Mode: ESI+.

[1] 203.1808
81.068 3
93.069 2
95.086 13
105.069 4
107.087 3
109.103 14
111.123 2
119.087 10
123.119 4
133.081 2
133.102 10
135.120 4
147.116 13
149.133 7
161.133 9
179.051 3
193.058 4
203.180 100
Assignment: Composition C15H23+; not identified further. A better scan would help confirm this. RT 7.5 min.

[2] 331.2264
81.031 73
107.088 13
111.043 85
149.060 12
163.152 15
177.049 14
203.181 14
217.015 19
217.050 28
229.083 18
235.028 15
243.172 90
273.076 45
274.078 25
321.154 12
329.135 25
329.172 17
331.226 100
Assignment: Tentative composition C19H32NaO3+. A better scan would help confirm this. RT 7.5 min.

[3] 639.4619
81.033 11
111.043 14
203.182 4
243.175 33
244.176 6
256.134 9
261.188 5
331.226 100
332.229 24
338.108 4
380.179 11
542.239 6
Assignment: Tentative composition C38H64NaO6+. (p = 0.51). RT 7.5 min.
Peaks: 243.175: C17H23O+; 111.043: C6H7O2+; 81.033: C5H5O+

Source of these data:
Organism or sample type: Citrus sinensis
Acquired on: maXis 4G
Preparation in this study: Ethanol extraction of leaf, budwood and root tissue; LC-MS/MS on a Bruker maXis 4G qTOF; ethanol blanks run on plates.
Health: Survivor
Disease rating: 1
Strain: Hamlin scion
Material: Roots
Setting: orchard grove
Genotype: rootstock Swingle
Extract: ethanol
Data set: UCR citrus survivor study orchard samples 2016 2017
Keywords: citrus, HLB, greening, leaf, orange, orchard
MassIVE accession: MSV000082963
